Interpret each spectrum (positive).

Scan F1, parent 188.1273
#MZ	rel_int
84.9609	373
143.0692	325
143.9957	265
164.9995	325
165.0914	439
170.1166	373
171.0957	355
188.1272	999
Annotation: Neutral losses: H2O to 170.1166, C2H7N to 143.0692. Best ion formula, uncertain: C9H18NO3+. May be an in-source fragment. RT 2.7 min.

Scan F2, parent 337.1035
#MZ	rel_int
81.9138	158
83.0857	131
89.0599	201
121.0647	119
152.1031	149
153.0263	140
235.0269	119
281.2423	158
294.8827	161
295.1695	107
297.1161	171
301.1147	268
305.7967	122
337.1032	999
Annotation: No formula scored well. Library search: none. RT 2.8 min.

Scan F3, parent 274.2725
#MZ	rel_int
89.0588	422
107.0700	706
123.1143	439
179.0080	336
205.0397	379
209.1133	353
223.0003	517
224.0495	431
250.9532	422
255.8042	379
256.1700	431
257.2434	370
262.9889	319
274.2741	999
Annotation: Best ion formula, uncertain: C16H36NO2+. This scan alone may not settle the call. Much of the strong signal is not assigned to this ion. RT 4.8 min.

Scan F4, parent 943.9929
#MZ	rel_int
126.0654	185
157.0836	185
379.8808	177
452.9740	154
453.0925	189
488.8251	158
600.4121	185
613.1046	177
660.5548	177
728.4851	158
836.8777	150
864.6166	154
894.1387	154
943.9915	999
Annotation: No formula scored well. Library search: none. RT 4.9 min.

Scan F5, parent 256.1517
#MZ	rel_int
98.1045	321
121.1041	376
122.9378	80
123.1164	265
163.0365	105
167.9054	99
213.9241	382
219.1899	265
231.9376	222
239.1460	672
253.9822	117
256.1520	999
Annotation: Best ion formula, uncertain: C11H23NNaO4+. This ion alone may not settle the call. Much of the strong signal is not assigned to this ion. RT 2.8 min.

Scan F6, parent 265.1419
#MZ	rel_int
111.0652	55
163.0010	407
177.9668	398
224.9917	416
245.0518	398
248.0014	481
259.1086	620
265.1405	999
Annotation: Ion formula C13H22NaO4+; adduct and structure open. This ion alone may not settle the call. Much of the strong signal is not assigned to this ion. RT 4.4 min.

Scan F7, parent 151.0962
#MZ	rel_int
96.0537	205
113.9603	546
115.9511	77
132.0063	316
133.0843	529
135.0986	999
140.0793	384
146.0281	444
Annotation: Neutral losses: H2O to 133.0843. Best ion formula, uncertain: C6H15O4+. Much of the strong signal is not assigned to this ion. RT 3.8 min.

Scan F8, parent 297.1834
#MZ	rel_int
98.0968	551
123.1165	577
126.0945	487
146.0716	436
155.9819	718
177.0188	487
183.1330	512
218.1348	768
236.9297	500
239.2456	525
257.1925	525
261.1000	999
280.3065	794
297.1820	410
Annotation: No formula scored well. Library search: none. RT 6.1 min.

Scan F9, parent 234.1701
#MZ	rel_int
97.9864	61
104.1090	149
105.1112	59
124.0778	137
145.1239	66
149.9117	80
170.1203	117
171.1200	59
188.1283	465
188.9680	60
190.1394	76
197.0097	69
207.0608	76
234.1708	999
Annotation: Neutral losses: C2H6O to 188.1283. Best ion formula, uncertain: C11H24NO4+. RT 2.7 min.

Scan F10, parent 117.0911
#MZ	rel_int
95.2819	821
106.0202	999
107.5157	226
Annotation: Best ion formula, uncertain: C6H13O2+. This scan alone may not settle the call. RT 1.1 min.

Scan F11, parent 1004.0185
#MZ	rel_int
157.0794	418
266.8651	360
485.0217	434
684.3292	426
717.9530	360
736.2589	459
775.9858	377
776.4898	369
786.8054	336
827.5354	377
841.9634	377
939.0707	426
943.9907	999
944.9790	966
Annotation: Neutral losses: C2H4O2 to 943.9907, C6H10O5 to 841.9634. No formula scored well. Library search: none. RT 1.9 min.

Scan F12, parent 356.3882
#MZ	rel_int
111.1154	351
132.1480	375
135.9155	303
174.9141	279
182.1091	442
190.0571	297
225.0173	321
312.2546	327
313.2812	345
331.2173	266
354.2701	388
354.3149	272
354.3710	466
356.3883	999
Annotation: No formula scored well. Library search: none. RT 6.2 min.

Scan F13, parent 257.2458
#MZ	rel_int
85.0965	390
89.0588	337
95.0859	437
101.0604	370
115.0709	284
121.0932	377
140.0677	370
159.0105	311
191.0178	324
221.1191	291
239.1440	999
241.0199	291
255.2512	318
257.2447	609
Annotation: No formula scored well. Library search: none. RT 4.9 min.

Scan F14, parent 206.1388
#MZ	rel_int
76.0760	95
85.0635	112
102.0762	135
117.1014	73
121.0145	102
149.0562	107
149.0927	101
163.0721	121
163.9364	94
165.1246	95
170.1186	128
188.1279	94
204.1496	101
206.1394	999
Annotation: Neutral losses: H2O to 188.1279, 2 H2O to 170.1186. Fragment formulas: 170.1186 C9H16NO2+, 85.0635 C5H9O+. Best ion formula, uncertain: C9H20NO4+. RT 1.0 min.

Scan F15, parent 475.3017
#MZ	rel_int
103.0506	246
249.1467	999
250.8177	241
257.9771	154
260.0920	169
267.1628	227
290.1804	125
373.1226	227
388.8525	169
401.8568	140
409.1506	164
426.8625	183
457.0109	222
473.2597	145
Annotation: Best ion formula, uncertain: C26H44NaO6+. This ion alone may not settle the call. Much of the strong signal is not assigned to this ion. RT 5.4 min.

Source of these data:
Organism listed for the study: Homo sapiens
Instrument: maXis
Run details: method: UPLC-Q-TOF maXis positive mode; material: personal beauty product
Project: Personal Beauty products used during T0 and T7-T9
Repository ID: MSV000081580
